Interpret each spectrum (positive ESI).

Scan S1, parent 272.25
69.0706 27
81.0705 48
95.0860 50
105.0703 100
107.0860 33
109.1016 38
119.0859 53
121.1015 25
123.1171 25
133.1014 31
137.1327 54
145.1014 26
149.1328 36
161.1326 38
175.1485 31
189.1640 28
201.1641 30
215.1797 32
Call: Fragments with one fitting formula: 69.0706 C5H9+. Observed at 348 s.

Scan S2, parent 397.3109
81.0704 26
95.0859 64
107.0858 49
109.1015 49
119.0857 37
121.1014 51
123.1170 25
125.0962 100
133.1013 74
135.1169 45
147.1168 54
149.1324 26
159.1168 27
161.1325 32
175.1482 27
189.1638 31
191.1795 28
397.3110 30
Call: Fragments with one fitting formula: 147.1168 C11H15+, 125.0962 C8H13O+, 95.0859 C7H11+. Observed at 351 s.

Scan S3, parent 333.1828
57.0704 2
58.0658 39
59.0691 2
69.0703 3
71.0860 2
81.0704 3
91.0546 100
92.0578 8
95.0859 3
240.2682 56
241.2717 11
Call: Fragments with one fitting formula: 91.0546 C7H7+, 58.0658 C3H8N+. Commonly read as 91.0546 (benzyl or tropylium), though other structures fit. Observed at 358 s.

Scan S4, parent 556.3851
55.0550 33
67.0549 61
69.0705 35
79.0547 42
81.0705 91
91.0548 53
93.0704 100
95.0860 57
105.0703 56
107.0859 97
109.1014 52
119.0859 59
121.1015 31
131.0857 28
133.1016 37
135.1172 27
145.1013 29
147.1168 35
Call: Fragments with one fitting formula: 107.0859 C8H11+, 93.0704 C7H9+, 81.0705 C6H9+. Observed at 348 s.

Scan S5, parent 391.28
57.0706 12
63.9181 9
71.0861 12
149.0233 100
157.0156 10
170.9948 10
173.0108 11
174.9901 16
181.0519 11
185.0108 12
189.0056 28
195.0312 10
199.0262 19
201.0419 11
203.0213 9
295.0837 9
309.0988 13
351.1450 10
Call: Fragments with one fitting formula: 71.0861 C5H11+, 57.0706 C4H9+. Observed at 365 s.

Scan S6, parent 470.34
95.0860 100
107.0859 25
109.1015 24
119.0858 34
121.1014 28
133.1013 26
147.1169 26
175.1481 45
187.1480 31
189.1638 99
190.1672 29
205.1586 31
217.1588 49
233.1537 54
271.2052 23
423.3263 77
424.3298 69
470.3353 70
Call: Fragments with one fitting formula: 147.1169 C11H15+, 119.0858 C9H11+, 95.0860 C7H11+. Observed at 369 s.

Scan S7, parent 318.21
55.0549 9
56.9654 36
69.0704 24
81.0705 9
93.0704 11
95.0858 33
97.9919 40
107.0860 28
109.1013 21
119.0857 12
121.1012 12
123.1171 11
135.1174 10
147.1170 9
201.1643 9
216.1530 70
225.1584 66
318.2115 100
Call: Fragments with one fitting formula: 107.0860 C8H11+, 95.0858 C7H11+, 69.0704 C5H9+. Observed at 351 s.

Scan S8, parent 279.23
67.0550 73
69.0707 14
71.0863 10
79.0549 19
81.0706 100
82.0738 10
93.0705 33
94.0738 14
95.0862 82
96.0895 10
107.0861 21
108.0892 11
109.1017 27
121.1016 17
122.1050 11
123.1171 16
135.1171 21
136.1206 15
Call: Fragments with one fitting formula: 79.0549 C6H7+, 71.0863 C5H11+, 69.0707 C5H9+. Observed at 352 s.

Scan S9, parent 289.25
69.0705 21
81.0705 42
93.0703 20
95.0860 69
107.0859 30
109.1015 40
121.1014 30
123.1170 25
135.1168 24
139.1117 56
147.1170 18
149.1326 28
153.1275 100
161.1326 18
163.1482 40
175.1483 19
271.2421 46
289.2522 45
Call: Fragments with one fitting formula: 153.1275 C10H17O+, 139.1117 C9H15O+, 95.0860 C7H11+. Observed at 356 s.

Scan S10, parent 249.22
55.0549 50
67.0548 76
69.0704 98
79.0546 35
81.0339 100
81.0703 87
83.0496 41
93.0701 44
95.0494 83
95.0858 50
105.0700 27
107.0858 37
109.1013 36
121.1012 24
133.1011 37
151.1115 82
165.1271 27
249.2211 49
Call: Fragments with one fitting formula: 81.0703 C6H9+, 81.0339 C5H5O+, 69.0704 C5H9+. Observed at 358 s.

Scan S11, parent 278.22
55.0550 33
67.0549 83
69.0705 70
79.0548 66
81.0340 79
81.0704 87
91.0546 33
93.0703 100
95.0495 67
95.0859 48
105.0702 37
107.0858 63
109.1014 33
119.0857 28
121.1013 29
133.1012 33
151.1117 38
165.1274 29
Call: Tentative composition C18H29O2+. The selected precursor is its M+1 isotope peak. Observed at 358 s.

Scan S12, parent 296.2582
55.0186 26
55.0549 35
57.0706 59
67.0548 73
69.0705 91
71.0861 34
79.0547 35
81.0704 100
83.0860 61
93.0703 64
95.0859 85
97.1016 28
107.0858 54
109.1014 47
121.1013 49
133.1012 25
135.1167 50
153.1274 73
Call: Fragments with one fitting formula: 95.0859 C7H11+, 81.0704 C6H9+, 69.0705 C5H9+. Observed at 346 s.

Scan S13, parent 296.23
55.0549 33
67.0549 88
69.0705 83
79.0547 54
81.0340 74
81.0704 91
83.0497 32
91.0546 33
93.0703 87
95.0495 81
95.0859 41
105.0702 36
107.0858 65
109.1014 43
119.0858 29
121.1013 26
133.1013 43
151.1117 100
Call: A weak lead: FA 18:3;O, C18H30O3, [M+H]+. The selected precursor is its M+1 isotope peak. Observed at 357 s.

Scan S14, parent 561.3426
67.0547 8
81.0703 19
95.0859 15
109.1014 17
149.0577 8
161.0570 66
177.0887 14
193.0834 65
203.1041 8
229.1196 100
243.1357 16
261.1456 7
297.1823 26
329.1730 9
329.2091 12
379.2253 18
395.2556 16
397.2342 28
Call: Fragments with one fitting formula: 109.1014 C8H13+, 95.0859 C7H11+, 81.0703 C6H9+. Observed at 356 s.

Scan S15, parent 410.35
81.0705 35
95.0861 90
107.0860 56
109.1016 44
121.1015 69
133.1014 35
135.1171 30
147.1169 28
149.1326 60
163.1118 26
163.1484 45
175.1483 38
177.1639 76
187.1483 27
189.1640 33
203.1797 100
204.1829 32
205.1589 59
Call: Ion formula C29H45O+; adduct and structure open. The selected precursor is its M+1 isotope peak. Observed at 350 s.

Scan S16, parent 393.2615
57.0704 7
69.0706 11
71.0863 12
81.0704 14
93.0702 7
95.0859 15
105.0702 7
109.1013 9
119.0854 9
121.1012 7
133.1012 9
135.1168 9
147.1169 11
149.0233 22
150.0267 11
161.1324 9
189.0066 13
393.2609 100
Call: Fragments with one fitting formula: 95.0859 C7H11+, 81.0704 C6H9+, 71.0863 C5H11+. Observed at 366 s.

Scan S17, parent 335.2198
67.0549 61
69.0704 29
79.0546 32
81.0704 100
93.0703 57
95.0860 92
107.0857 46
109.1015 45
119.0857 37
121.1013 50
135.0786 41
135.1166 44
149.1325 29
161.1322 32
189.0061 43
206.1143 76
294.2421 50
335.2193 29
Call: Fragments with one fitting formula: 95.0860 C7H11+, 81.0704 C6H9+, 67.0549 C5H7+. Observed at 347 s.

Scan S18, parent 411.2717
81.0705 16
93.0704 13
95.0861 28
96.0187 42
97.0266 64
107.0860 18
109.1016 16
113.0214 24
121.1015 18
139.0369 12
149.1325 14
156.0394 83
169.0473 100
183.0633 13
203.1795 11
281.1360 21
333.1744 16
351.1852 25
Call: Fragments with one fitting formula: 109.1016 C8H13+, 107.0860 C8H11+, 95.0861 C7H11+. Observed at 353 s.

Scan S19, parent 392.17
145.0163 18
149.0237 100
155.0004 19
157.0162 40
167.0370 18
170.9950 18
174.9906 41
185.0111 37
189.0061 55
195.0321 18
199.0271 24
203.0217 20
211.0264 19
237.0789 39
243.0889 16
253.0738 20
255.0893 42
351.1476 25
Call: Likely metal adduct ion. Observed at 352 s.

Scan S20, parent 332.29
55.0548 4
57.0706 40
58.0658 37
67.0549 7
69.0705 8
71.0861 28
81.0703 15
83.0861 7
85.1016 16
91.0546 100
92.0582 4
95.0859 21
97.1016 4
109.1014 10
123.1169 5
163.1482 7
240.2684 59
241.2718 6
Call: Fragments with one fitting formula: 91.0546 C7H7+, 58.0658 C3H8N+, 57.0706 C4H9+. Commonly read as 91.0546 (benzyl or tropylium), though other structures fit. Observed at 360 s.

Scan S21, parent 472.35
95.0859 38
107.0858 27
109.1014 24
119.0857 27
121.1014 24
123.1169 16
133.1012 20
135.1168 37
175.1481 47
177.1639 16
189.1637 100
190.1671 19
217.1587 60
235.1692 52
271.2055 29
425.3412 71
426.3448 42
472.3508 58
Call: C30H47O4+; most likely C30H46O4 as [M+H]+. No structure assigned. The selected precursor is its M+1 isotope peak. Observed at 347 s.

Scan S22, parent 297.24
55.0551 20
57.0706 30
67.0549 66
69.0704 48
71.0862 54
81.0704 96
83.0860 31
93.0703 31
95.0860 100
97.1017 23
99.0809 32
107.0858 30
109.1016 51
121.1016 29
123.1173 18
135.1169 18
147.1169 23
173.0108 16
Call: Fragments with one fitting formula: 95.0860 C7H11+, 81.0704 C6H9+, 67.0549 C5H7+. Observed at 368 s.

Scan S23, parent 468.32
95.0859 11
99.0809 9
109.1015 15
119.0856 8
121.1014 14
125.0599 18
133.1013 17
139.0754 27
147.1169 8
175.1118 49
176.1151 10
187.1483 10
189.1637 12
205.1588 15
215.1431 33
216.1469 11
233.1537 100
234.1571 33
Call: Tentative composition C30H43O4+. The selected precursor is its M+1 isotope peak. Observed at 367 s.

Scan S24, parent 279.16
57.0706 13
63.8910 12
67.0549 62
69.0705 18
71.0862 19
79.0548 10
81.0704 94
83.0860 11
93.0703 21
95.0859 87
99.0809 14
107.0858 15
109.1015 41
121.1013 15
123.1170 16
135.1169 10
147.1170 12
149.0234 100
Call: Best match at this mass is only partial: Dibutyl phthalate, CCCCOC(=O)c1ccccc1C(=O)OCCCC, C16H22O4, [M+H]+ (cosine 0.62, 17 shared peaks). Fragments with one fitting formula: 95.0859 C7H11+, 81.0704 C6H9+, 67.0549 C5H7+. Observed at 367 s.

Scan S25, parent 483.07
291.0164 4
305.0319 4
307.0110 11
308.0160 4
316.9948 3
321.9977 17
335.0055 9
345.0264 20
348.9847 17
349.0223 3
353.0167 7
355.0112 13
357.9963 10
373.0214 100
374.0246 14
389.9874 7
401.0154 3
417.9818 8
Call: Likely iron adduct ion: FeC18H23N2O10+. Observed at 371 s.

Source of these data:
Organism: Euphorbiaceae
Instrument: Q-Exactive Plus
Preparation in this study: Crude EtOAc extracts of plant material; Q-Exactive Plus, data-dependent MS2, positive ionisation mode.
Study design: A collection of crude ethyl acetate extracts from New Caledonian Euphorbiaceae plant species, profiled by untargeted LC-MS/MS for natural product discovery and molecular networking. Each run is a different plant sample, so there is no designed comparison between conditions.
Method: Q-Exactive Plus, ddMS2, positive mode
Material: plant crude extract
Setting: New Caledonia
Extract: ethyl acetate
Data set: New Caledonian Euphorbiaceae part1
